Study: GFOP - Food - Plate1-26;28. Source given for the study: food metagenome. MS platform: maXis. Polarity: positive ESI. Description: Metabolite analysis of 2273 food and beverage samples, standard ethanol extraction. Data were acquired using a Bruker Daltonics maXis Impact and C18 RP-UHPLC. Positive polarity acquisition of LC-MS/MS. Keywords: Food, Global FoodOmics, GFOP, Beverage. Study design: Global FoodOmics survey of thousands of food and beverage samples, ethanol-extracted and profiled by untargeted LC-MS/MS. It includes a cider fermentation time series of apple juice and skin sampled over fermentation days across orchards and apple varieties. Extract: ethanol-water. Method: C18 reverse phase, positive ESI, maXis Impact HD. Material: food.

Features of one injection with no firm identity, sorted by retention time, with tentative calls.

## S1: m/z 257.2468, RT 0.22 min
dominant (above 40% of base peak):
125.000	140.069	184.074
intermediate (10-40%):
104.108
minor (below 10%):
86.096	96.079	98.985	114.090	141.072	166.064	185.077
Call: Unassigned.

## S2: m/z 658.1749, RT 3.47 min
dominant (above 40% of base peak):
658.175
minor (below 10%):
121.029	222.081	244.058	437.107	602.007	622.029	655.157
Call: Best ion formula, uncertain: C29H33NNaO15+. Another ion of the same compound would help confirm this. Confidence 0.72.
Annotated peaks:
  121.029 C7H5O2+
  244.058 C11H11NNaO4+
  658.175 precursor

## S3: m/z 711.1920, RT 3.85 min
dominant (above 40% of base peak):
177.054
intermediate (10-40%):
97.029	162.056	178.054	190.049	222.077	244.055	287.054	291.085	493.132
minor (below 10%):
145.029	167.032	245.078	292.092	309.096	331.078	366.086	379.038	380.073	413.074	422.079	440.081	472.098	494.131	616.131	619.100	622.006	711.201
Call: Best ion formula, uncertain: C33H36NaO16+. Another ion of the same compound would help confirm this. Confidence 0.67.
Annotated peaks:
  97.029 C5H5O2+
  167.032 C6H8NaO4+
  177.054 C10H9O3+
  245.078 C12H14NaO4+
  287.054 C13H12NaO6+
  493.132 C21H26NaO12+

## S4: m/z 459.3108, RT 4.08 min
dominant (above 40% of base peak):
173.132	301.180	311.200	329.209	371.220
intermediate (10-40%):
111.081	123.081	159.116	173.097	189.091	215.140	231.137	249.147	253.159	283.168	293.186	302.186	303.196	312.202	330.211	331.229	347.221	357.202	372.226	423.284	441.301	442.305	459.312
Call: Precursor loses H2O to 441.301. Low-mass fragments fit 111.081 C7H11O+.

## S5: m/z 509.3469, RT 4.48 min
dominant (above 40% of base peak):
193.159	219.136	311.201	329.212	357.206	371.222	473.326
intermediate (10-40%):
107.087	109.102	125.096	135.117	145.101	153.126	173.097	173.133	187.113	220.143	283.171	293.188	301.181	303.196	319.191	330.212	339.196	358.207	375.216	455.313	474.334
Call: Precursor loses 2 H2O to 473.326. Low-mass fragments fit 173.133 C13H17+, 145.101 C11H13+, 135.117 C10H15+.

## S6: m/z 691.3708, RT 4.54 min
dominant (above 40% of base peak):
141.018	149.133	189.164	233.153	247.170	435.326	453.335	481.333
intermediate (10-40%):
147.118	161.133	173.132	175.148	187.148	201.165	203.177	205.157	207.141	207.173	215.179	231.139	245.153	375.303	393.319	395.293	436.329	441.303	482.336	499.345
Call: Low-mass fragments fit 173.132 C13H17+, 161.133 C12H17+, 149.133 C11H17+.

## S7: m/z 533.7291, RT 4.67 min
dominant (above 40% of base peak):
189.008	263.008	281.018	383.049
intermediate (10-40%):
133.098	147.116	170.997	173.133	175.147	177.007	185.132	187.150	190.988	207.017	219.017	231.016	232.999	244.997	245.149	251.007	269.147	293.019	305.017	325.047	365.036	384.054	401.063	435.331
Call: Low-mass fragments fit 173.133 C13H17+.

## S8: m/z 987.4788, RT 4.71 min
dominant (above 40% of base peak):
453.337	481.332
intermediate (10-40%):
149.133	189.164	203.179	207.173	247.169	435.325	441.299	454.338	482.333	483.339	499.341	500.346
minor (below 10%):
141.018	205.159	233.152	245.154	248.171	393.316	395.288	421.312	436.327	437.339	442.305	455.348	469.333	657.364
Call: Tentatively COC(=O)C1(C)CCC2(C(=O)OC3OC(CO)C(O)C(O)C3O)CCC3(C)C(=CCC4C5(C)CCC(OC6OC(C(=O)O)C(O)C(OC7OCC(O)C(O)C7O)C6O)C(C)(CO)C5CCC43C)C2C1 or a related isomer (C48H74O21, [M+H]+). Class: Prenol lipids. Confidence 0.52.
Annotated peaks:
  141.018 C6H5O4+
  149.133 C11H17+
  189.164 C14H21+
  205.159 C14H21O+
  245.154 C16H21O2+
  247.169 C16H23O2+
  393.316 C28H41O+
  421.312 C29H41O2+
  435.325 C30H43O2+
  441.299 C28H41O4+
  453.337 C30H45O3+
  469.333 C30H45O4+
  481.332 C31H45O4+
  499.341 C31H47O5+
  657.364 C37H53O10+
Structure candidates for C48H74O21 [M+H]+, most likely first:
  COC(=O)C1(C)CCC2(C(=O)OC3OC(CO)C(O)C(O)C3O)CCC3(C)C(=CCC4C5(C)CCC(OC6OC(C(=O)O)C(O)C(OC7OCC(O)C(O)C7O)C6O)C(C)(CO)C5CCC43C)C2C1 (0.21)
  COC(=O)C1(C)CCC2(C(=O)OC3OC(CO)C(O)C(O)C3O)CCC3(C)C(=CCC4C5(C)CCC(OC6OC(C(=O)O)C(O)C(O)C6OC6OCC(O)C(O)C6O)C(C)(CO)C5CCC43C)C2C1 (in silico) (0.03)
  COC(=O)C1(C)CCC2(C(=O)OC3OC(CO)C(O)C(O)C3O)CCC3(C)C(=CCC4C5(C)CCC(OC6OC(C(=O)O)C(OC7OCC(O)C(O)C7O)C(O)C6O)C(C)(CO)C5CCC43C)C2C1 (in silico) (0.03)
  not listed (0.73)

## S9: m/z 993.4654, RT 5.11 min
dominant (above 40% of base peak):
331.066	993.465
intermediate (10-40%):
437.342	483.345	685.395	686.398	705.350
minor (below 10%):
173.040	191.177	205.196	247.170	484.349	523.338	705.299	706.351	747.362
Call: Best ion formula, uncertain: C48H74NaO20+. Confidence 0.73.
Annotated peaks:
  205.196 C15H25+
  247.170 C16H23O2+
  331.066 C13H15O10+
  437.342 C30H45O2+
  686.398 C37H59NaO10+•
  705.299 C32H49O17+
  706.351 C35H55NaO13+•
  993.465 precursor

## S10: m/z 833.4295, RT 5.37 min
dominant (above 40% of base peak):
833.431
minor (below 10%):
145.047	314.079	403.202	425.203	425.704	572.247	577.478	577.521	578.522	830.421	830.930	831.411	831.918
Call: Best ion formula, uncertain: C42H66NaO15+. Another ion of the same compound would help confirm this.

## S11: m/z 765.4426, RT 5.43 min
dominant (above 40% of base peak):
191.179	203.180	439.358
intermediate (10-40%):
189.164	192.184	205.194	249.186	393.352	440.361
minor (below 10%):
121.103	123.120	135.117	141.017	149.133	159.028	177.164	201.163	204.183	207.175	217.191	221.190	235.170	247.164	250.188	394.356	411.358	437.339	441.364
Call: Tentatively CC1(C)CCC2(C(=O)O)CCC3(C)C(=CCC4C5(C)CCC(OC6OC(C(=O)O)C(O)C(O)C6OC6OCC(O)C(O)C6O)C(C)(C)C5CCC43C)C2C1 or a related isomer (C41H64O13, [M+H]+). Class: Prenol lipids. Confidence 0.52.
Annotated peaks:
  135.117 C10H15+
  149.133 C11H17+
  189.164 C14H21+
  191.179 C14H23+
  203.180 C15H23+
  205.194 C15H25+
  221.190 C15H25O+
  235.170 C15H23O2+
  249.186 C16H25O2+
  393.352 C29H45+
  439.358 C30H47O2+
Structure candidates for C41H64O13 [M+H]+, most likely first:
  Momordin Ic, CC1(C)CCC2(C(=O)O)CCC3(C)C(=CCC4C5(C)CCC(OC6OC(C(=O)O)C(O)C(OC7OCC(O)C(O)C7O)C6O)C(C)(C)C5CCC43C)C2C1 (0.26)
  Narcissiflorine, CC1(C)CCC2(C(=O)O)CCC3(C)C(=CCC4C5(C)CCC(OC6OC(C(=O)O)C(OC7OC(CO)C(O)C7O)C(O)C6O)C(C)(C)C5CCC43C)C2C1 (0.22)
  CC1(C)CCC2(C(=O)O)CCC3(C)C(=CCC4C5(C)CCC(OC6OC(C(=O)O)C(O)C(O)C6OC6OCC(O)C(O)C6O)C(C)(C)C5CCC43C)C2C1 (0.05)
  not listed (0.47)

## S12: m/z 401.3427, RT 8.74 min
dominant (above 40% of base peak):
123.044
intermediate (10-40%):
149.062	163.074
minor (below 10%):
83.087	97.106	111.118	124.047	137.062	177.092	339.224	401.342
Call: Low-mass fragments fit 123.044 C7H7O2+. Tentative formulas, best first: C27H45O2+, score 0.23.

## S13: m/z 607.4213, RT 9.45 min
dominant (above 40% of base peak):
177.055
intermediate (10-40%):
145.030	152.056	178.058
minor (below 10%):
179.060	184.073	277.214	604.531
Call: Ion C35H59O8+, likely [M+H]+ of C35H58O8; structure open. Class: Cinnamic acids and derivatives. This scan alone may not settle the call. Confidence 0.92.
Annotated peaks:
  177.055 C10H9O3+
Structure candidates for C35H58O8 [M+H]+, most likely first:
  COc1cc(C=CC(=O)OCCCCCCCCCCCCCCCCCCCCCC(=O)OCC(O)CO)ccc1O (in silico) (0.17)
  not listed (0.83)

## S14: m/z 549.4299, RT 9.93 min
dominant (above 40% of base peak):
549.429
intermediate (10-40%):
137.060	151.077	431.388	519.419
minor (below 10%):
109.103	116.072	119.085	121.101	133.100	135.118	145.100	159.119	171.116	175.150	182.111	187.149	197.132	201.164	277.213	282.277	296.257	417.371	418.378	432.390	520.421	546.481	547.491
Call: Precursor loses CH2O to 519.419. Low-mass fragments fit 121.101 C9H13+.

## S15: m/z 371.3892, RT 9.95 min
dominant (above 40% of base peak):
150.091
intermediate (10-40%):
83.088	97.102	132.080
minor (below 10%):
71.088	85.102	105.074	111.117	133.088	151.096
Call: Low-mass fragments fit 150.091 C9H12NO+, 111.117 C8H15+, 97.102 C7H13+, 85.102 C6H13+.

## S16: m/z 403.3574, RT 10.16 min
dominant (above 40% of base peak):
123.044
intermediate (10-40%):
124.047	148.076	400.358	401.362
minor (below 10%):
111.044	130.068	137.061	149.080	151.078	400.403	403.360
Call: Best ion formula, uncertain: C27H47O2+. Possibly formed in the source. Confidence 0.75.
Annotated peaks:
  111.044 C6H7O2+
  123.044 C7H7O2+
  403.360 precursor

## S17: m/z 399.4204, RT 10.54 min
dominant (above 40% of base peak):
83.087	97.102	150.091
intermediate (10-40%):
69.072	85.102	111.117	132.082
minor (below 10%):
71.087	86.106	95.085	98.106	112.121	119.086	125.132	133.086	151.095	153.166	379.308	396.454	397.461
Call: Low-mass fragments fit 150.091 C9H12NO+, 132.082 C9H10N+, 125.132 C9H17+, 111.117 C8H15+.

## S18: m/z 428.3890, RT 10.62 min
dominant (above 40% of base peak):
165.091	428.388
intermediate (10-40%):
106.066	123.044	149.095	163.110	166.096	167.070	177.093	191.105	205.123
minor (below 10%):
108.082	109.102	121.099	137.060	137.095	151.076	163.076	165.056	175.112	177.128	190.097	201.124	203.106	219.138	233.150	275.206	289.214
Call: Composition C29H50NO+; not identified further. Another ion of the same compound would help confirm this. Some main peaks are unassigned, so the spectrum may be mixed.

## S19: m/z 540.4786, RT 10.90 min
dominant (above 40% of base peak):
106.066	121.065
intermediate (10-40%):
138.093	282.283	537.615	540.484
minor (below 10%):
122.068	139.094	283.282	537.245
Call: Best ion formula, uncertain: C34H63NNaO2+. Another ion of the same compound would help confirm this.
